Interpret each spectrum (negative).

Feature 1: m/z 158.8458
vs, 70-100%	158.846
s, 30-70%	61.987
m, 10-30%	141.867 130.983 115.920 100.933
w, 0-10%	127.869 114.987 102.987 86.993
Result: Likely inorganic or metal-containing ion. Observed at 6.0 min. CE 40.

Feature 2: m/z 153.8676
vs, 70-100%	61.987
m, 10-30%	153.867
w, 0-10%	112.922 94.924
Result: Likely inorganic or metal-containing ion. A better scan would help confirm this. Observed at 6.0 min. CE 40.

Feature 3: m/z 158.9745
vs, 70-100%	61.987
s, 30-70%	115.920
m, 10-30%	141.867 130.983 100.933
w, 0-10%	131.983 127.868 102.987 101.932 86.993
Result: Likely inorganic or metal-containing ion. The spectrum may be mixed. Observed at 6.0 min. CE 40.

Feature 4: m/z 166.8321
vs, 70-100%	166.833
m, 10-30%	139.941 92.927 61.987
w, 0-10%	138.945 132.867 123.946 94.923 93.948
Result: Likely inorganic or metal-containing ion. Observed at 6.0 min. CE 40.

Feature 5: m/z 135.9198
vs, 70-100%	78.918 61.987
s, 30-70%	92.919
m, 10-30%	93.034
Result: Likely inorganic or metal-containing ion. Observed at 6.0 min. CE 40.

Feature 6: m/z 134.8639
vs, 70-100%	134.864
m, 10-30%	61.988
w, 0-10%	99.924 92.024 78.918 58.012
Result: Likely inorganic or metal-containing ion. The spectrum may be mixed. Observed at 6.0 min. CE 40.

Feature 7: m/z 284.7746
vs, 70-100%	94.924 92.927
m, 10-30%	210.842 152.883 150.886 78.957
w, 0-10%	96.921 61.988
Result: Likely inorganic or metal-containing ion. Observed at 6.0 min. CE 40.

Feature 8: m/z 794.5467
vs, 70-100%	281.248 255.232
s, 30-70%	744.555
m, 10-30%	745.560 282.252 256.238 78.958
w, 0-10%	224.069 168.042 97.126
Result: Best ion formula, uncertain: C42H82ClNO8P-. Observed at 6.0 min. CE 40.

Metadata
Organism or sample type: Homo sapiens
Instrument: Thermo Q Exactive HF-X Orbitrap
Strain: SNU-668 Erastin-resistant
Material: gastric cancer cells
Method: negative ion mode
Genotype: non-targeting control shRNA
This injection: treatment: Control; sample source: NC3
Title: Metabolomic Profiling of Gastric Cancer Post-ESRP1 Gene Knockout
